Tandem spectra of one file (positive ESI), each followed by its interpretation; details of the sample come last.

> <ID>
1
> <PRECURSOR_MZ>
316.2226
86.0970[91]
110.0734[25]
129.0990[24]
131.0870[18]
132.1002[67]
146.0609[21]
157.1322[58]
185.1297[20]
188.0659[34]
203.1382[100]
Tentative composition C15H30N3O4+. It comes off at 290 s.

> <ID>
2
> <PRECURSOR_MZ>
555.3491
86.0964[5] <C5H12N+>
133.0598[8] <C4H9N2O3+>
183.1474[6]
185.1652[32]
213.0855[13] <C9H13N2O4+>
213.1589[30] <C11H21N2O2+>
214.1593[5] <C15H20N+>
230.1130[100] <C9H16N3O4+>
231.1161[17]
343.1962[13] <C15H27N4O5+>
Ion C26H47N6O7+, likely [M+H]+ of C26H46N6O7; structure open. Estimated probability 0.86. It comes off at 290 s.

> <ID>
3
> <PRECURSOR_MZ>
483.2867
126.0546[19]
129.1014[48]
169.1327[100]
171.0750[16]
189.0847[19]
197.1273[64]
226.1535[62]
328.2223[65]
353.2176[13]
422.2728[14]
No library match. Formula: undetermined. Fragments with one fitting formula: 171.0750 C7H11N2O3+, 126.0546 C6H8NO2+. It comes off at 291 s.

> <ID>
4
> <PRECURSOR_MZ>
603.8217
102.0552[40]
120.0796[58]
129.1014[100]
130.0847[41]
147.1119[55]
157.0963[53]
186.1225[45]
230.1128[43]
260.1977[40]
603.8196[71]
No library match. Formula: undetermined. Fragments with one fitting formula: 147.1119 C6H15N2O2+, 102.0552 C4H8NO2+. It comes off at 292 s.

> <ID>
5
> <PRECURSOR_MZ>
406.1341
86.0961[35]
120.0782[19]
121.0278[100] <C7H5O2+>
129.1040[21]
136.0743[24]
139.0383[15] <C7H7O3+>
199.1792[34]
213.0735[14]
231.1105[14]
276.1329[22]
Tentative composition C16H24NO11+. A better scan would help confirm this. Estimated probability 0.90. It comes off at 292 s.

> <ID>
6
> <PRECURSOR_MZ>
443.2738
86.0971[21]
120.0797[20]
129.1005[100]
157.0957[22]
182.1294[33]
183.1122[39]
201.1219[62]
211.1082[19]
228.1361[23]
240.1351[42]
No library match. Formula: undetermined. It comes off at 293 s.

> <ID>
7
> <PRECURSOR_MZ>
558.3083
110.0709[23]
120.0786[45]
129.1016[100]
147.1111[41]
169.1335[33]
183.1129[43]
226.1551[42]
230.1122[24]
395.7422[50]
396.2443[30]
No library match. Formula: undetermined. Fragments with one fitting formula: 169.1335 C9H17N2O+. It comes off at 293 s.

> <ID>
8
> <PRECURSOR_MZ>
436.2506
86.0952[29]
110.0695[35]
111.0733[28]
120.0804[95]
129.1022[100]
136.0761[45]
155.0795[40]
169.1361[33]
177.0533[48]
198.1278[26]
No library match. Formula: undetermined. Fragments with one fitting formula: 86.0952 C5H12N+. Often a marker: 86.0952 (leucine or isoleucine immonium); isomers are possible. It comes off at 294 s.

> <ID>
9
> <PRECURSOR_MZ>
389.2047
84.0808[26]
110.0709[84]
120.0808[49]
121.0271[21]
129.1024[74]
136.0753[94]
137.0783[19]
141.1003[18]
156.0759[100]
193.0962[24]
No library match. Formula: undetermined. Fragments with one fitting formula: 156.0759 C6H10N3O2+, 136.0753 C8H10NO+, 84.0808 C5H10N+. Often a marker: 136.0753 (tyrosine immonium), 84.0808 (lysine or pipecolate immonium); isomers are possible. It comes off at 294 s.

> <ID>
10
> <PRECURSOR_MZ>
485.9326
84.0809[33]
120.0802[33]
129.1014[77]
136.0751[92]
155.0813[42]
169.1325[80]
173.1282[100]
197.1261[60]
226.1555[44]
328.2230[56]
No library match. Formula: undetermined. Fragments with one fitting formula: 84.0809 C5H10N+. Often a marker: 84.0809 (lysine or pipecolate immonium); isomers are possible. It comes off at 295 s.

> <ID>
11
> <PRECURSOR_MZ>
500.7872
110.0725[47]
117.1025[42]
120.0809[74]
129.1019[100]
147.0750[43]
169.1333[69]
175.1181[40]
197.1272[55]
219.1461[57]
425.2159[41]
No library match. Formula: undetermined. Fragments with one fitting formula: 169.1333 C9H17N2O+, 147.0750 C5H11N2O3+, 117.1025 C5H13N2O+. It comes off at 295 s.

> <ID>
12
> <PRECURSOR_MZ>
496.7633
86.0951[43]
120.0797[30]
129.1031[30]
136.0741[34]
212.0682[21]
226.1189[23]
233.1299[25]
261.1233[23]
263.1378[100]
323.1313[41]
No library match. Formula: undetermined. It comes off at 295 s.

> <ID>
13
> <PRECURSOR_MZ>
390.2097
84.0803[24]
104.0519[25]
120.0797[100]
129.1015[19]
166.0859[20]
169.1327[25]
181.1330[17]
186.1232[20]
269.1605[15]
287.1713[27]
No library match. Formula: undetermined. Fragments with one fitting formula: 84.0803 C5H10N+. Often a marker: 84.0803 (lysine or pipecolate immonium); isomers are possible. It comes off at 297 s.

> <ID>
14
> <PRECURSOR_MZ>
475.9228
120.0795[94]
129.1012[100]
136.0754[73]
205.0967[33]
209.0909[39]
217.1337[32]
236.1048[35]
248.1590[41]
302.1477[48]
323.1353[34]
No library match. Formula: undetermined. Fragments with one fitting formula: 136.0754 C8H10NO+. Often a marker: 136.0754 (tyrosine immonium); isomers are possible. It comes off at 297 s.

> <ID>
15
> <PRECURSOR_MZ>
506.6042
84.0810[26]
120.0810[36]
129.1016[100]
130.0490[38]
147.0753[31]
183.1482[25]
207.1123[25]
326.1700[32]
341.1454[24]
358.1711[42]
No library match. Formula: undetermined. Fragments with one fitting formula: 147.0753 C5H11N2O3+, 130.0490 C5H8NO3+, 84.0810 C5H10N+. Often a marker: 84.0810 (lysine or pipecolate immonium); isomers are possible. It comes off at 298 s.

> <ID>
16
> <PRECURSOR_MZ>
296.1972
84.0801[12] <C5H10N+>
103.0544[20] <C8H7+>
120.0805[100]
121.0825[8]
129.1016[61]
130.1082[5]
197.1623[4]
214.1921[4]
224.1752[5] <C12H22N3O+>
270.1802[5] <C13H24N3O3+>
Tentative composition C15H26N3O3+. A better scan would help confirm this. Estimated probability 0.78. It comes off at 298 s.
Chance of each structure for C15H22N2O3 [M+NH4]+: H-Phe-Leu-OH, CC(C)CC(NC(=O)C(N)Cc1ccccc1)C(=O)O: 0.10; Phenylalanylisoleucine, CCC(C)C(NC(=O)C(N)Cc1ccccc1)C(=O)O: 0.10; H-Leu-Phe-OH, CC(C)CC(N)C(=O)NC(Cc1ccccc1)C(=O)O: 0.03; something else: 0.77

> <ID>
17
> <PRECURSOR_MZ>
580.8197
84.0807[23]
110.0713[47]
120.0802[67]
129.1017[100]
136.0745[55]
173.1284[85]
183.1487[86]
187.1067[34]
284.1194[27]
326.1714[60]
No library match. Formula: undetermined. Fragments with one fitting formula: 84.0807 C5H10N+. Often a marker: 84.0807 (lysine or pipecolate immonium); isomers are possible. It comes off at 299 s.

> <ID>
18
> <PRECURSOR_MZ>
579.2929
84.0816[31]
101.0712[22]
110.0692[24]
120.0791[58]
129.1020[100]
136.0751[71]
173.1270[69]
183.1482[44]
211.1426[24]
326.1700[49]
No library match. Formula: undetermined. Fragments with one fitting formula: 101.0712 C4H9N2O+. It comes off at 300 s.

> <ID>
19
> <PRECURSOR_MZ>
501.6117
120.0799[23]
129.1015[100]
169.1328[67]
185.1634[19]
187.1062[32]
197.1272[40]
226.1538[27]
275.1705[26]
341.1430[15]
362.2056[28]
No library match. Formula: undetermined. It comes off at 300 s.

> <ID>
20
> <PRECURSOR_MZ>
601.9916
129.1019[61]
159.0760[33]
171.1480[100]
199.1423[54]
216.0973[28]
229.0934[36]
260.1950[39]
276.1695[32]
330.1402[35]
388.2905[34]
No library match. Formula: undetermined. It comes off at 302 s.

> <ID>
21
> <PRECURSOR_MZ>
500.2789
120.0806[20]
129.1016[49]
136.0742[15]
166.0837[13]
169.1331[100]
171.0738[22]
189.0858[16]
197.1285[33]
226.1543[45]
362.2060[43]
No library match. Formula: undetermined. Fragments with one fitting formula: 169.1331 C9H17N2O+. It comes off at 302 s.

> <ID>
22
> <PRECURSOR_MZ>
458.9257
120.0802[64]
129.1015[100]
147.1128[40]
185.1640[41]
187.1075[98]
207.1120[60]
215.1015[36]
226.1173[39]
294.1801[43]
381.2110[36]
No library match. Formula: undetermined. It comes off at 302 s.

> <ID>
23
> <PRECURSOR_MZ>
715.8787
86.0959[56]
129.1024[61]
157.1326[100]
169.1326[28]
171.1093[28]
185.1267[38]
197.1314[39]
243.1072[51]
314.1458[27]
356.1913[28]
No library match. Formula: undetermined. Fragments with one fitting formula: 86.0959 C5H12N+. Often a marker: 86.0959 (leucine or isoleucine immonium); isomers are possible. It comes off at 303 s.

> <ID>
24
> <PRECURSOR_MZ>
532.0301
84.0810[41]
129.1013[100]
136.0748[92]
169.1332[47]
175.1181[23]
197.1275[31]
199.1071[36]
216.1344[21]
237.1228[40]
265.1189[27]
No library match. Formula: undetermined. Fragments with one fitting formula: 169.1332 C9H17N2O+, 84.0810 C5H10N+. Often a marker: 84.0810 (lysine or pipecolate immonium); isomers are possible. It comes off at 303 s.

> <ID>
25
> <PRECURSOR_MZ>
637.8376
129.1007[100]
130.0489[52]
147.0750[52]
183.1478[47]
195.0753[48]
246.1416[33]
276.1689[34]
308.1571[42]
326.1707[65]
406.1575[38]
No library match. Formula: undetermined. Fragments with one fitting formula: 147.0750 C5H11N2O3+, 130.0489 C5H8NO3+. It comes off at 305 s.

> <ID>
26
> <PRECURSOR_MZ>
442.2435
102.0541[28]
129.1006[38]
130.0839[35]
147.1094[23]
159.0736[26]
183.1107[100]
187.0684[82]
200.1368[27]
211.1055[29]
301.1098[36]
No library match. Formula: undetermined. Fragments with one fitting formula: 102.0541 C4H8NO2+. It comes off at 307 s.

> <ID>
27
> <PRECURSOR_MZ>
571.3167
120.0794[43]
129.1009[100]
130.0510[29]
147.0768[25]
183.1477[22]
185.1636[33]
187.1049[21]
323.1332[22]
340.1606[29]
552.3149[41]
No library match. Formula: undetermined. It comes off at 309 s.

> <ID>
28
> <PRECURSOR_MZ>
430.2427
115.0394[12] <C5H7O3+>
120.0800[8]
123.1158[11] <C9H15+>
129.1019[8]
159.0643[46] <C7H11O4+>
173.1273[12]
216.1217[100] <C10H18NO4+>
217.1247[9]
242.1386[8] <C12H20NO4+>
430.2407[9] <precursor>
[M+H]+ of C21H35NO8, probably COC(=O)CCC(=O)OCCN1C(C)(C)CC(OC(=O)CCC(=O)OC)CC1(C)C. Estimated probability 0.75. It comes off at 309 s.
Chance of each structure for C21H35NO8 [M+H]+: COC(=O)CCC(=O)OCCN1C(C)(C)CC(OC(=O)CCC(=O)OC)CC1(C)C: 0.75; something else: 0.25

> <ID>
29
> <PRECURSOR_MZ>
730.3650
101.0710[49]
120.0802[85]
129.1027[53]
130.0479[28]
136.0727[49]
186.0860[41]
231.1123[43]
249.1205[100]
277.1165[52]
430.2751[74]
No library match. Formula: undetermined. Fragments with one fitting formula: 101.0710 C4H9N2O+. It comes off at 309 s.

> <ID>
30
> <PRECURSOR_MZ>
328.1017
106.0433[2]
110.0788[2]
117.0332[21] <C8H5O+>
134.0384[4]
145.0272[66] <C9H5O2+>
146.0316[4]
149.0579[15]
150.0713[2]
177.0541[100] <C10H9O3+>
178.0580[12]
Tentative composition C14H18NO8+. A better scan would help confirm this. Estimated probability 0.83. It comes off at 310 s.
Chance of each structure for C14H14O8 [M+NH4]+: COc1cc(C=CC(=O)OC(=O)C(O)CC(=O)O)ccc1O: 0.11; feruloyl malate, COc1cc(C=CC(=O)OC(CC(=O)O)C(=O)O)ccc1O: 0.04; something else: 0.85

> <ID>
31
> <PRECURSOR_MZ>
311.0755
89.0411[4]
117.0328[39] <C8H5O+>
134.0335[6]
135.0390[3]
145.0281[100] <C9H5O2+>
146.0302[15]
149.0597[26] <C9H9O2+>
162.0294[3]
177.0540[100] <C10H9O3+>
178.0570[13]
Tentatively feruloyl malate, COc1cc(C=CC(=O)OC(CC(=O)O)C(=O)O)ccc1O (C14H14O8, [M+H]+). Class: Cinnamic acids and derivatives. Estimated probability 0.56. It comes off at 311 s.
Chance of each structure for C14H14O8 [M+H]+: feruloyl malate, COc1cc(C=CC(=O)OC(CC(=O)O)C(=O)O)ccc1O: 0.56; something else: 0.44

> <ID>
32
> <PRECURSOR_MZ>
207.0641
89.0375[35] <C7H5+>
91.0550[75]
118.0401[36] <C8H6O+•>
119.0485[100] <C8H7O+>
132.0203[65]
135.0434[42] <C8H7O2+>
147.0426[84] <C9H7O2+ coumaroyl acylium>
149.0219[61] <C8H5O3+>
163.0381[49] <C9H7O3+ caffeoyl acylium>
179.0691[35] <C10H11O3+>
[M+H-H2O]+ of C11H12O5, probably Sinapic acid, COc1cc(C=CC(=O)O)cc(OC)c1O. Estimated probability 0.73. It comes off at 311 s.
Chance of each structure for C11H12O5 [M+H-H2O]+: Sinapic acid, COc1cc(C=CC(=O)O)cc(OC)c1O: 0.73; something else: 0.27

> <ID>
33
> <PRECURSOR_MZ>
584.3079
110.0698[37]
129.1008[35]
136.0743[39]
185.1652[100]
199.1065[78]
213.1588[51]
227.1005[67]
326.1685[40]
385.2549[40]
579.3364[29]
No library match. Formula: undetermined. It comes off at 311 s.

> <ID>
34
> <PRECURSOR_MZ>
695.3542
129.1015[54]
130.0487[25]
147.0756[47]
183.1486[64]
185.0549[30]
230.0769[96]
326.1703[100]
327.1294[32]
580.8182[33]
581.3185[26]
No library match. Formula: undetermined. Fragments with one fitting formula: 147.0756 C5H11N2O3+, 130.0487 C5H8NO3+. It comes off at 312 s.

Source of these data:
Sample origin: Solanum tuberosum
Instrument: maXis Impact
Preparation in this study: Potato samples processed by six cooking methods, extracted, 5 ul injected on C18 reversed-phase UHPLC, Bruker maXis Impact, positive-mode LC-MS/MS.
Study design: Metabolites of potato tubers were profiled by C18 LC-MS/MS in positive mode. Six potato types with white, red or purple flesh were compared after six processing methods (raw, baked, fried, chipped, microwaved, steamed), with three replicates each.
Method: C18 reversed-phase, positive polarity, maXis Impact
Flesh color: White
Material: potato tuber
Strain: Atlantic
Treatment: Steamed
Data set: Potato Metabolites - C18-LC-MS/MS - Positive Polarity
Repository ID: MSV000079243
